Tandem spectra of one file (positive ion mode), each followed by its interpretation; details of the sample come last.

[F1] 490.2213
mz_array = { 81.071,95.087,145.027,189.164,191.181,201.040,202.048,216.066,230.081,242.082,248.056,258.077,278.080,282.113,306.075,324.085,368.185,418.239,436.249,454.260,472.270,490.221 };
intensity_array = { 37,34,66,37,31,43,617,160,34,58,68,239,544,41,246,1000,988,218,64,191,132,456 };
ion = ["","","C7H6NaO2+","","","C8H9O6+","C9H9NNaO3+","C12H10NO3+","","C14H12NO3+","C12H10NO5+","C14H12NO4+","C15H13NNaO3+","C17H16NO3+","C16H13NNaO4+","C16H15NNaO5+","C20H27NNaO4+","","","","","precursor"]
ID: Ion formula probably C27H33NNaO6+. This ion alone may not settle the call. (p = 0.60). Observed at 374 s.

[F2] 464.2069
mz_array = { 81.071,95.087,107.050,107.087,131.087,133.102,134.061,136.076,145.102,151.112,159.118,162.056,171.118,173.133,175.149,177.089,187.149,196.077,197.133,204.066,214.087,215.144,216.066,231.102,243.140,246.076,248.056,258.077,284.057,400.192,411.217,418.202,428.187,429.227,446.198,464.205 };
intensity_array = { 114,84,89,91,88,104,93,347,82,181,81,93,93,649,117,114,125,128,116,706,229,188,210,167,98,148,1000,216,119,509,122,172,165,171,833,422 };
ion = ["C6H9+","C7H11+","C7H7O+","C8H11+","C10H11+","C10H13+","C8H8NO+","C8H10NO+","C11H13+","C10H15O+","C12H15+","C9H8NO2+","C13H15+","C13H17+","C13H19+","","C14H19+","C13H10NO+","C15H17+","C11H10NO3+","C13H12NO2+","C15H19O+","C12H10NO3+","C14H15O3+","C16H19O2+","","C12H10NO5+","C14H12NO4+","C15H10NO5+","C26H26NO3+","","C26H28NO4+","C27H26NO4+","","C27H28NO5+","precursor"]
ID: Tentatively CC=CC1C(C(=O)c2c(O)c(-c3ccc(O)cc3)c[nH]c2=O)C=C(C)C2CCC(C(=O)O)CC21 or a related isomer (C27H29NO6, [M+H]+). (p = 0.51). Observed at 376 s.
Possible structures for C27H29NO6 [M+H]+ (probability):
CC=CC1C(C(=O)c2c(O)c(-c3ccc(O)cc3)c[nH]c2=O)C=C(C)C2CCC(C(=O)O)CC21: 42%
something else: 58%

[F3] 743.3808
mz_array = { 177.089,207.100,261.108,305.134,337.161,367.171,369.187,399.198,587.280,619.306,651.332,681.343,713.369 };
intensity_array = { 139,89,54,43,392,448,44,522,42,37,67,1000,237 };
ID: No annotation. Observed at 382 s.

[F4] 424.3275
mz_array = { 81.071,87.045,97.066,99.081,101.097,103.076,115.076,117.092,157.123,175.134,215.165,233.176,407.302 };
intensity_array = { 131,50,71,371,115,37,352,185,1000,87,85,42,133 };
ion = ["C6H9+","C4H7O2+","C6H9O+","C6H11O+","C6H13O+","","C6H11O2+","C6H13O2+","C9H17O2+","C9H19O3+","C12H23O3+","C12H25O4+","C21H43O7+"]
ID: [M+NH4]+ of C21H42O7; best candidate, uncertain: C=CCOCC(C)OCC(C)OCC(C)OCC(C)OCC(C)OCC(C)O. Class: Organooxygen compounds. (p = 0.62). Observed at 384 s.
Possible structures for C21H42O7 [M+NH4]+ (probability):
C=CCOCC(C)OCC(C)OCC(C)OCC(C)OCC(C)OCC(C)O: 62%
something else: 38%

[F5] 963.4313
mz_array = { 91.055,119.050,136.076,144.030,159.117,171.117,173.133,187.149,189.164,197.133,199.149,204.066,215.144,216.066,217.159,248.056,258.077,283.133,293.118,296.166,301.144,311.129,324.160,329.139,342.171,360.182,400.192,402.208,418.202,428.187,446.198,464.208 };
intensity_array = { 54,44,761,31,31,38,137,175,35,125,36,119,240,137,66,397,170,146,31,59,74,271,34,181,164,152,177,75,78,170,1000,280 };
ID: Low-mass fragments fit 173.133 C13H17+, 136.076 C8H10NO+, 91.055 C7H7+. Commonly read as 136.076 (tyrosine immonium), though other structures fit. Observed at 385 s.

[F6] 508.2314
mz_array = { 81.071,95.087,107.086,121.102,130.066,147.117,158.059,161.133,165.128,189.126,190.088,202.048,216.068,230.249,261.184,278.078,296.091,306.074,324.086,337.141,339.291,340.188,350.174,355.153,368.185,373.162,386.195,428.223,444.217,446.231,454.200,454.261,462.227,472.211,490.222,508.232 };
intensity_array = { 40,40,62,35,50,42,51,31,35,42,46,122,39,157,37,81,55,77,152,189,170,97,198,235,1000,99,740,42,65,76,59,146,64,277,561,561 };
ion = ["C6H9+","","C8H11+","","C9H8N+","C11H15+","C8H9NNaO+","","","C11H18NaO+","C11H12NO2+","C9H9NNaO3+","","","","","C15H15NNaO4+","","C16H15NNaO5+","","","","C20H25NNaO3+","C19H24NaO5+","C20H27NNaO4+","","C20H29NNaO5+","C26H31NNaO3+","C26H31NNaO4+","","","","C26H33NNaO5+","","C27H33NNaO6+","precursor"]
ID: Likely formula C27H35NO7 ([M+Na]+, ion C27H35NNaO7+). This ion alone may not settle the call. (p = 0.76). Observed at 388 s.

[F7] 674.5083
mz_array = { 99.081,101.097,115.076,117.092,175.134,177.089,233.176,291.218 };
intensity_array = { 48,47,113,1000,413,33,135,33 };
ion = ["C6H11O+","C6H13O+","C6H11O2+","C6H13O2+","C9H19O3+","","C12H25O4+",""]
ID: [M+NH4]+ of C33H68O12, probably PPG (11), CC(O)COC(C)COC(C)COC(C)COC(C)COC(C)COC(C)COC(C)COC(C)COC(C)COC(C)CO. Class: Organooxygen compounds. (p = 0.71). Observed at 400 s.
Possible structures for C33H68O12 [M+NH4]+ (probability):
PPG (11), CC(O)COC(C)COC(C)COC(C)COC(C)COC(C)COC(C)COC(C)COC(C)COC(C)COC(C)CO: 71%
something else: 29%

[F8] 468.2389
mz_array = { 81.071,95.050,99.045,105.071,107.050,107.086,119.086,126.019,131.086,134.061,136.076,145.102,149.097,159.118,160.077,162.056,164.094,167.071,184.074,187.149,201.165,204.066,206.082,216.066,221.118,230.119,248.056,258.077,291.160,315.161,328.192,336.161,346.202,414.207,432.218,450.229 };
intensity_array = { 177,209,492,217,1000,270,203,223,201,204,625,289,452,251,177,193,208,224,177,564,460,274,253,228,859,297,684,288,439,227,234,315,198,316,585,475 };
ion = ["C6H9+","C6H7O+","C5H7O2+","C8H9+","C7H7O+","C8H11+","C9H11+","C5H4NO3+","C10H11+","C8H8NO+","C8H10NO+","C11H13+","C10H13O+","C12H15+","C10H10NO+","C9H8NO2+","","C9H11O3+","C9H12O4+•","C14H19+","C15H21+","C11H10NO3+","C11H12NO3+","C12H10NO3+","C13H17O3+","C14H16NO2+","C12H10NO5+","C14H12NO4+","C17H23O4+","C19H23O4+","C20H26NO3+","C21H22NO3+","C20H28NO4+","C24H30O6+•","C27H30NO4+","C27H32NO5+"]
ID: Likely formula C27H33NO6 ([M+H]+, ion C27H34NO6+). (p = 0.90). Observed at 400 s.

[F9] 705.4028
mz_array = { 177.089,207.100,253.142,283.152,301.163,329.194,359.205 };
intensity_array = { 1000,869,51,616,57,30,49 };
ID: Tentative formulas, best first: C40H58NaO9+ 0.08. Observed at 406 s.

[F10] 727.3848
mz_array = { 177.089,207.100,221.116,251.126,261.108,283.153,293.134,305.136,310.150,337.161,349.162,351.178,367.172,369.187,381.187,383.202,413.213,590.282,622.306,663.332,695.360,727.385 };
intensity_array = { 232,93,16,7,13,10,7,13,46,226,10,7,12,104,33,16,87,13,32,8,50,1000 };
ion = ["","","","","C9H14N6NaO2+","","","","","","","","","","","","","","C23H41N11NaO8+","","C26H48N12NaO9+","precursor"]
ID: Ion formula probably C27H52N12NaO10+. (p = 0.52). Observed at 406 s.
Possible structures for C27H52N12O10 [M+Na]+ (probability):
COCN(COC)c1nc(N(COC)COC)nc(N(COC)CN(COC)c2nc(N(COC)COC)nc(N(COC)COC)n2)n1: 46%
something else: 54%

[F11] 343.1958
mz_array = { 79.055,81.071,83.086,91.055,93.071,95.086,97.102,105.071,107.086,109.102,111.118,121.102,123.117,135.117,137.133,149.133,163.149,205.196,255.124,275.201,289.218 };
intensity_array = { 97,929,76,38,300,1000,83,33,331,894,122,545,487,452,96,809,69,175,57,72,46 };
ion = ["C6H7+","C6H9+","C6H11+","","C7H9+","C7H11+","C7H13+","","C8H11+","C8H13+","C8H15+","C9H13+","C9H15+","C10H15+","C10H17+","C11H17+","C12H19+","C15H25+","","C18H27O2+",""]
ID: Ion formula probably C18H31O4S+. (p = 0.63). Observed at 407 s.

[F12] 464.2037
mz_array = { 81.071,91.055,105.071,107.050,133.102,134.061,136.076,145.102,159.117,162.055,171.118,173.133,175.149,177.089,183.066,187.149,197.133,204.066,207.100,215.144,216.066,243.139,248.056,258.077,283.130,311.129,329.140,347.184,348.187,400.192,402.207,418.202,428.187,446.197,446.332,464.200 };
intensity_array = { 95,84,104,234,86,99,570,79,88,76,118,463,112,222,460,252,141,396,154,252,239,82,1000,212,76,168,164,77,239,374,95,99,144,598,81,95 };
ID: Low-mass fragments fit 173.133 C13H17+, 171.118 C13H15+, 159.117 C12H15+, 145.102 C11H13+, 136.076 C8H10NO+, 133.102 C10H13+, 107.050 C7H7O+, 105.071 C8H9+, 91.055 C7H7+, 81.071 C6H9+. Commonly read as 136.076 (tyrosine immonium), though other structures fit. Observed at 410 s.

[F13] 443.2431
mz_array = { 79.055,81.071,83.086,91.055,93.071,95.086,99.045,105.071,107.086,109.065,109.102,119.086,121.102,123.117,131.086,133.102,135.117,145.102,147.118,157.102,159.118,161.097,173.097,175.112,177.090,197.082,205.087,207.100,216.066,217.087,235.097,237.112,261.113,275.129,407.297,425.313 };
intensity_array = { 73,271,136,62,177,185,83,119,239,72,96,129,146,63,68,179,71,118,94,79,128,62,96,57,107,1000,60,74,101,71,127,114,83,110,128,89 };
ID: Low-mass fragments fit 159.118 C12H15+, 157.102 C12H13+, 147.118 C11H15+, 145.102 C11H13+, 135.117 C10H15+, 133.102 C10H13+, 131.086 C10H11+, 123.117 C9H15+, 121.102 C9H13+, 119.086 C9H11+, 109.102 C8H13+, 109.065 C7H9O+, 107.086 C8H11+, 105.071 C8H9+, 99.045 C5H7O2+, 95.086 C7H11+, 93.071 C7H9+, 91.055 C7H7+, 83.086 C6H11+, 81.071 C6H9+, 79.055 C6H7+. Observed at 412 s.

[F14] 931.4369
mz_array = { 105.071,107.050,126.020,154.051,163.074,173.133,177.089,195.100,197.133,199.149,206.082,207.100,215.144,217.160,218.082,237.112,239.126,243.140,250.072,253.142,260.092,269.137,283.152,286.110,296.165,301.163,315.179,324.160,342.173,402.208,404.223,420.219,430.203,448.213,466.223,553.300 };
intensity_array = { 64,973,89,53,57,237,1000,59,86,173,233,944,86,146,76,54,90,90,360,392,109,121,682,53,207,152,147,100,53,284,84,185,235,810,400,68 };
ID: Low-mass fragments fit 173.133 C13H17+, 154.051 C7H8NO3+, 126.020 C5H4NO3+, 107.050 C7H7O+, 105.071 C8H9+. Observed at 413 s.

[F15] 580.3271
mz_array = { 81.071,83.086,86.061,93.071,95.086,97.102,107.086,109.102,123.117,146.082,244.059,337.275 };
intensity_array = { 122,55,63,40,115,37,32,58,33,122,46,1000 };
ion = ["C6H9+","C6H11+","C4H8NO+","","C7H11+","","","C8H13+","","C6H12NO3+","C6H15NO7P+","C21H37O3+"]
ID: Likely formula C27H50NO10P ([M+H]+, ion C27H51NO10P+). Class: Glycerophospholipids. (p = 0.77). Observed at 413 s.

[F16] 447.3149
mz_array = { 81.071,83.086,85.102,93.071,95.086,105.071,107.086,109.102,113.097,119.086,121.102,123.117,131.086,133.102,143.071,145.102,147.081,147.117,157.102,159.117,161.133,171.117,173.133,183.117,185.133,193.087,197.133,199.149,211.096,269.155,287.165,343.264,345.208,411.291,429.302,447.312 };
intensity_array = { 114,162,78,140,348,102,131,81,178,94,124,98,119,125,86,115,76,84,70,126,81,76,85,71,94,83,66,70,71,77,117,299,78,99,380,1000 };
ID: Low-mass fragments fit 173.133 C13H17+, 171.117 C13H15+, 161.133 C12H17+, 159.117 C12H15+, 157.102 C12H13+, 147.117 C11H15+, 145.102 C11H13+, 143.071 C7H11O3+, 133.102 C10H13+, 131.086 C10H11+, 123.117 C9H15+, 121.102 C9H13+, 119.086 C9H11+, 113.097 C7H13O+, 109.102 C8H13+, 107.086 C8H11+, 105.071 C8H9+, 95.086 C7H11+, 93.071 C7H9+, 85.102 C6H13+, 83.086 C6H11+, 81.071 C6H9+. Observed at 418 s.

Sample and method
Organism or sample type: Epicoccum nigrum
MS platform: Q Exactive
Preparation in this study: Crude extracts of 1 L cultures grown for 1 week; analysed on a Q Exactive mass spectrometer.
Material: crude extract of culture
Time: 1 week
Setting: dark
Strain: cf0051
Dataset: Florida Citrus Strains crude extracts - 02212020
